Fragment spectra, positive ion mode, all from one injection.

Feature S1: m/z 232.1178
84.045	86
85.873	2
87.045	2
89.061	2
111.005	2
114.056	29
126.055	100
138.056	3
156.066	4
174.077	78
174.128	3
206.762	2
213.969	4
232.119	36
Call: Fragments with one fitting formula: 126.055 C6H8NO2+, 114.056 C5H8NO2+, 84.045 C4H6NO+. No formula scored well. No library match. tR 154 s.

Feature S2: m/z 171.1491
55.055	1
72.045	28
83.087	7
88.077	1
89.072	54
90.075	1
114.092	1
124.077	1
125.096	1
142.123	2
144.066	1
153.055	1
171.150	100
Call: Fragments with one fitting formula: 89.072 C3H9N2O+, 83.087 C6H11+, 72.045 C3H6NO+. No formula scored well. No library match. tR 145 s.

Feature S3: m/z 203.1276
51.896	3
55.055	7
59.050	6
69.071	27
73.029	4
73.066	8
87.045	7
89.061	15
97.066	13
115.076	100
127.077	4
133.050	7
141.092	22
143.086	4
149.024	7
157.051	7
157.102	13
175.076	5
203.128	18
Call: Fragments with one fitting formula: 141.092 C8H13O2+, 115.076 C6H11O2+, 97.066 C6H9O+, 89.061 C4H9O2+, 87.045 C4H7O2+, 73.066 C4H9O+, 69.071 C5H9+. No formula scored well. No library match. tR 146 s.

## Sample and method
Sample origin: Geodermatophilaceae_bacterium
Instrument: Q Exactive
Study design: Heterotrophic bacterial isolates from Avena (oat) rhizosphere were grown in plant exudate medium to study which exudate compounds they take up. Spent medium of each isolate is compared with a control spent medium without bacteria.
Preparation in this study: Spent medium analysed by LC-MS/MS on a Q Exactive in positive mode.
Material: spent medium
Method: Q Exactive, positive mode, LC-MS/MS
Strain: URHB0062
Treatment: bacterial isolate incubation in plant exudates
Study: Avena isolates exudates uptake
Repository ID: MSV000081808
